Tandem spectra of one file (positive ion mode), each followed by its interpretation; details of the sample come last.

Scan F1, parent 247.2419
strong (>30%): 121.1012 124.0870 135.1168 [C10H15+] 247.2420 [C18H31+ precursor]
medium (5-30%): 67.0546 [C5H7+] 69.0702 [C5H9+] 79.0545 [C6H7+] 81.0701 [C6H9+] 83.0858 [C6H11+] 93.0700 [C7H9+] 95.0856 [C7H11+] 107.0856 [C8H11+] 109.1013 [C8H13+] 123.1169 [C9H15+] 125.0906 149.1326 [C11H17+ loss of C7H14] 163.1482 [C12H19+ loss of C6H12] 177.1638 [C13H21+ loss of C5H10] 191.1795 [C14H23+ loss of C4H8]
weak (<5%): 55.0547 57.0704 [C4H9+] 97.1011 [C7H13+] 136.1205 137.1325 [C10H17+] 148.0868 151.1484 [C11H19+ loss of C7H12] 165.1642 [C12H21+ loss of C6H10] 205.1951
What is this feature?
Ion formula C18H31+; adduct and structure open. (p = 1.00). Elutes at 5.4 min.
Possible structures (probability): octadeca-7,9,12-trien-6-ol, CCCCCC=CCC=CC=CC(O)CCCCC as [M+H-H2O]+, p=0.16 | octadeca-9,12,15-trien-8-ol, CCC=CCC=CCC=CC(O)CCCCCCC as [M+H-H2O]+, p=0.08 | octadeca-3,6,9,12-tetraene, CCC=CCC=CCC=CCC=CCCCCC as [M+H]+, p=0.06 | something else, p=0.70

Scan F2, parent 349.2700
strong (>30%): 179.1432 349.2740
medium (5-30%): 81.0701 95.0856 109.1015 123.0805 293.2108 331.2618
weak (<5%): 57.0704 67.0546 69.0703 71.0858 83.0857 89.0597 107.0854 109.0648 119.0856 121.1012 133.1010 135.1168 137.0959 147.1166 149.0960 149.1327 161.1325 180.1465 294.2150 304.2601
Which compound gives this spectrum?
By mass alone: 149.1327 C11H17+, 147.1166 C11H15+, 135.1168 C10H15+, 133.1010 C10H13+, 119.0856 C9H11+, 109.1015 C8H13+, 107.0854 C8H11+, 95.0856 C7H11+, 89.0597 C4H9O2+, 83.0857 C6H11+, 81.0701 C6H9+, 71.0858 C5H11+, 69.0703 C5H9+, 67.0546 C5H7+, 57.0704 C4H9+. Elutes at 5.4 min.

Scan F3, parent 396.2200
strong (>30%): 337.1823 [C19H29O3S+ loss of C2H5NO] 355.1934 [C19H31O4S+ loss of C2H3N]
medium (5-30%): 57.0704 [C4H9+] 69.0703 [C5H9+] 70.0654 [C4H8N+] 71.0859 [C5H11+] 81.0701 [C6H9+] 86.0965 [C5H12N+] 93.0701 [C7H9+] 95.0856 [C7H11+] 107.0859 [C8H11+] 109.1013 [C8H13+] 121.1013 132.1020 [C6H14NO2+] 133.1013 [C10H13+] 135.1171 [C10H15+] 145.1017 [C11H13+] 157.1012 [C12H13+] 159.1171 [C12H15+] 173.0963 [C12H13O+] 183.1168 [C14H15+] 197.1328 [C15H17+] 211.1487 [C16H19+] 285.1845 [C19H25O2+] 335.1669 [C19H27O3S+ loss of C2H7NO] 338.1861 356.1955 379.2941
What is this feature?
Tentative composition C21H34NO4S+. (p = 0.79). Elutes at 5.4 min.

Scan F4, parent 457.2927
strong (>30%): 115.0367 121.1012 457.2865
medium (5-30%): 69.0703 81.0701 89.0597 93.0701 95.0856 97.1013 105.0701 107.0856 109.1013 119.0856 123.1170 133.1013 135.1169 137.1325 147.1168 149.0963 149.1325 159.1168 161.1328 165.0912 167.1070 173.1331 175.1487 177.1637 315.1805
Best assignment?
By mass alone: 173.1331 C13H17+, 161.1328 C12H17+, 159.1168 C12H15+, 149.1325 C11H17+, 147.1168 C11H15+, 137.1325 C10H17+, 135.1169 C10H15+, 133.1013 C10H13+, 123.1170 C9H15+, 119.0856 C9H11+, 109.1013 C8H13+, 107.0856 C8H11+, 105.0701 C8H9+, 97.1013 C7H13+, 95.0856 C7H11+, 93.0701 C7H9+, 89.0597 C4H9O2+, 81.0701 C6H9+, 69.0703 C5H9+. Commonly read as 89.0597 (polyethylene glycol unit), though other structures fit. Elutes at 5.4 min.

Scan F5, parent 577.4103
strong (>30%): 57.0704 [C4H9+] 99.1169 [C7H15+] 159.1171 [C12H15+] 187.1331 [C10H19O3+] 355.2636 [C24H35O2+]
medium (5-30%): 81.0701 [C6H9+] 95.0856 [C7H11+] 101.0711 105.0700 [C8H9+] 107.0856 [C8H11+] 109.1012 [C8H13+] 121.1013 127.1118 [C8H15O+] 133.1013 [C10H13+] 135.1167 [C10H15+] 145.1013 [C11H13+] 147.1168 [C11H15+] 161.1327 [C12H17+] 169.1223 [C10H17O2+] 173.1326 [C13H17+] 199.1483 [C15H19+] 213.1638 [C16H21+] 319.2411 337.2526 338.2555 356.2667 373.2745 [C24H37O3+] 391.2843 [C24H39O4+]
What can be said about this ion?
Tentative composition C34H57O7+. (p = 0.56). Elutes at 5.4 min.

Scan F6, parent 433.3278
strong (>30%): 57.0704 [C4H9+] 69.0703 [C5H9+] 71.0859 [C5H11+] 81.0701 [C6H9+] 83.0857 [C6H11+] 95.0856 [C7H11+] 97.1013 [C7H13+] 107.0856 [C8H11+] 109.1012 [C8H13+] 171.1169 [C13H15+] 179.0703 [C10H11O3+] 397.3102 [C27H41O2+ loss of 2 H2O] 415.3657
medium (5-30%): 93.0700 [C7H9+] 119.0854 [C9H11+] 121.1012 123.1169 [C9H15+] 133.1012 [C10H13+] 135.1170 [C10H15+] 145.1011 [C11H13+] 147.1168 [C11H15+] 157.1013 [C12H13+] 165.0912 [C10H13O2+] 199.1485 [C15H19+] 235.1691 [C15H23O2+] 398.3135 415.3153 416.3708
Best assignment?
Tentative composition C27H45O4+. This scan alone may not settle the call. (p = 0.77). Elutes at 5.4 min.

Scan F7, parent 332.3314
strong (>30%): 91.0543 [C7H7+] 332.3309 [C23H42N+ precursor]
medium (5-30%): 58.0656 [C3H8N+] 149.0962 240.2686 [C16H34N+ loss of C7H8]
weak (<5%): 92.0576 109.1010 119.0854 149.0596 241.2720 271.2050 287.2005
What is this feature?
[M]+ of C23H42N; a weak lead is Benzyl-dimethyl-tetradecylammonium, CCCCCCCCCCCCCC[N+](C)(C)Cc1ccccc1 or something close to it. Likely class: Benzene and substituted derivatives. (p = 0.66). Elutes at 5.5 min.
Possible structures for C23H42N [M]+ (probability): Benzyl-dimethyl-tetradecylammonium, CCCCCCCCCCCCCC[N+](C)(C)Cc1ccccc1, p=0.66 | something else, p=0.34

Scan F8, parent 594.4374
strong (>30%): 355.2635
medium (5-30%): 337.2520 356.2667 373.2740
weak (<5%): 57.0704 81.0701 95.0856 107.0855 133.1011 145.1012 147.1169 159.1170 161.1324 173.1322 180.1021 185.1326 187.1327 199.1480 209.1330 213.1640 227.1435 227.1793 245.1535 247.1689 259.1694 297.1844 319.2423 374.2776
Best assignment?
Ion C34H60NO7+, likely [M+NH4]+ of C34H56O7; structure open. Some main peaks are unassigned, so the spectrum may be mixed. Elutes at 5.5 min.

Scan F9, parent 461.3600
strong (>30%): 165.0911 [C10H13O2+]
medium (5-30%): 57.0704 [C4H9+] 69.0702 [C5H9+] 81.0701 [C6H9+] 83.0857 [C6H11+] 89.0598 95.0856 [C7H11+] 107.0856 [C8H11+] 109.1012 [C8H13+] 121.1012 123.1169 [C9H15+] 149.0962 [C10H13O+] 163.1119 [C11H15O+] 166.0946 177.0911 [C11H13O2+] 191.1064 [C12H15O2+] 205.1223 [C13H17O2+] 425.3422 [C29H45O2+ loss of 2 H2O] 443.3530 [C29H47O3+ loss of H2O]
weak (<5%): 67.0546 71.0858 [C5H11+] 97.1012 [C7H13+] 119.0858 135.1167 137.1323 [C10H17+] 150.0995 203.1068 444.3571
What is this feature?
[M+H]+ of C29H48O4; a weak lead is 13'-carboxy-alpha-tocopherol, Cc1c(C)c2c(c(C)c1O)CCC(C)(CCCC(C)CCCC(C)CCCC(C)C(=O)O)O2 or something close to it. Likely class: Prenol lipids. (p = 0.54). Elutes at 5.5 min.
Possible structures for C29H48O4 [M+H]+ (probability): 13'-carboxy-alpha-tocopherol, Cc1c(C)c2c(c(C)c1O)CCC(C)(CCCC(C)CCCC(C)CCCC(C)C(=O)O)O2, p=0.54 | something else, p=0.46

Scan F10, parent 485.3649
strong (>30%): 485.3629 [C31H49O4+ precursor]
medium (5-30%): 57.0705 [C4H9+] 71.0860 [C5H11+] 89.0599 95.0855 [C7H11+] 109.1014 [C8H13+] 133.0859 187.1120 [C13H15O+] 313.2735 [C19H37O3+]
weak (<5%): 59.0497 [C3H7O+] 67.0548 [C5H7+] 69.0703 [C5H9+] 81.0703 [C6H9+] 85.1015 [C6H13+] 93.0700 [C7H9+] 107.0858 [C8H11+] 121.1016 123.1173 [C9H15+] 133.1016 [C10H13+] 135.1174 [C10H15+] 147.1178 [C11H15+] 149.0966 [C10H13O+] 159.1172 [C12H15+] 165.0914 [C10H13O2+] 173.1331 [C13H17+] 220.9744 321.2780 [C21H37O2+] 333.1002
What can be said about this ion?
Tentative composition C31H49O4+. This scan alone may not settle the call. (p = 0.72). Elutes at 5.5 min.

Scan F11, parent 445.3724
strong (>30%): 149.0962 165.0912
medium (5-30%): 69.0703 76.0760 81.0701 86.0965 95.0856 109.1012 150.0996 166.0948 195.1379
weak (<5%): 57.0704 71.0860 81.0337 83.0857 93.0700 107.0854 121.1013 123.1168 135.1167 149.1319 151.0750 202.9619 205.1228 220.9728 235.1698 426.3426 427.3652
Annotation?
Ranked ion formulas (unconfirmed): C26H53O3S+ (score 0.12, explains 79%). By mass alone: 109.1012 C8H13+, 95.0856 C7H11+, 86.0965 C5H12N+, 81.0701 C6H9+, 76.0760 C3H10NO+, 69.0703 C5H9+. Elutes at 5.5 min.

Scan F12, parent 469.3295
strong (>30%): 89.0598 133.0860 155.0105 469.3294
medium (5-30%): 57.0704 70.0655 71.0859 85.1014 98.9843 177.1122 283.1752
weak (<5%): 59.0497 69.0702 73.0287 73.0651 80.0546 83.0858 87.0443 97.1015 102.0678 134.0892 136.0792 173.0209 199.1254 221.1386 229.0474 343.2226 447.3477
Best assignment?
By mass alone: 89.0598 C4H9O2+, 87.0443 C4H7O2+, 85.1014 C6H13+, 73.0287 C3H5O2+, 71.0859 C5H11+, 70.0655 C4H8N+, 69.0702 C5H9+, 57.0704 C4H9+. Commonly read as 89.0598 (polyethylene glycol unit), 70.0655 (proline immonium), though other structures fit. Elutes at 5.5 min.

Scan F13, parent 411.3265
strong (>30%): 95.0855 [C7H11+] 285.2209 [C20H29O+] 299.2000 [C20H27O2+] 343.2223 411.3261 [C28H43O2+ precursor]
medium (5-30%): 57.0704 [C4H9+] 69.0703 [C5H9+] 71.0858 [C5H11+] 81.0701 [C6H9+] 83.0858 [C6H11+] 97.1013 [C7H13+] 105.0698 [C8H9+] 107.0855 [C8H11+] 109.1013 [C8H13+] 121.1015 123.1170 [C9H15+] 133.1015 [C10H13+] 145.1013 [C11H13+] 149.0962 [C10H13O+] 159.0806 [C11H11O+] 169.0265 173.0961 [C12H13O+] 199.1119 [C14H15O+] 259.1691 [C17H23O2+] 281.1891 [C20H25O+] 285.1845 [C19H25O2+] 344.2257 393.3169 [C28H41O+ loss of H2O]
What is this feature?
Ion formula C28H43O2+; adduct and structure open. This scan alone may not settle the call. (p = 0.96). Elutes at 5.5 min.

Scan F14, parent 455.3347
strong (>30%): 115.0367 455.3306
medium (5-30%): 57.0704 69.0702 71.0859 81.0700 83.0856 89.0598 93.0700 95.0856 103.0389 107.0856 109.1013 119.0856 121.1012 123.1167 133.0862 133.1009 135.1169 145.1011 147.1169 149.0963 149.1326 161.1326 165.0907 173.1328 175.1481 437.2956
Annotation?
Ranked ion formulas (unconfirmed): C24H48NaO6+ (score 0.14, explains 95%). By mass alone: 173.1328 C13H17+, 161.1326 C12H17+, 149.1326 C11H17+, 147.1169 C11H15+, 145.1011 C11H13+, 135.1169 C10H15+, 133.1009 C10H13+, 123.1167 C9H15+, 119.0856 C9H11+, 109.1013 C8H13+, 107.0856 C8H11+, 103.0389 C4H7O3+, 95.0856 C7H11+, 93.0700 C7H9+, 89.0598 C4H9O2+, 83.0856 C6H11+, 81.0700 C6H9+, 71.0859 C5H11+, 69.0702 C5H9+, 57.0704 C4H9+. Commonly read as 89.0598 (polyethylene glycol unit), though other structures fit. Elutes at 5.5 min.

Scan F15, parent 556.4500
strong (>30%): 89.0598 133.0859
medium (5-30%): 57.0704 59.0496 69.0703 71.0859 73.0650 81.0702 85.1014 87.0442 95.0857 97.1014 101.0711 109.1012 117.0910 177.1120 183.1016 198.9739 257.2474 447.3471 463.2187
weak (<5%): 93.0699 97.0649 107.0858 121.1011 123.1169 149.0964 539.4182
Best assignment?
By mass alone: 109.1012 C8H13+, 101.0711 C4H9N2O+, 97.1014 C7H13+, 95.0857 C7H11+, 89.0598 C4H9O2+, 87.0442 C4H7O2+, 85.1014 C6H13+, 81.0702 C6H9+, 71.0859 C5H11+, 69.0703 C5H9+, 59.0496 C3H7O+, 57.0704 C4H9+. Commonly read as 89.0598 (polyethylene glycol unit), though other structures fit. Elutes at 5.5 min.

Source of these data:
Species: Rattus norvegicus
Acquired on: Q Exactive
Material: feces
Dataset: ONR RatStudy
Tags: Sleep Deprivation
MassIVE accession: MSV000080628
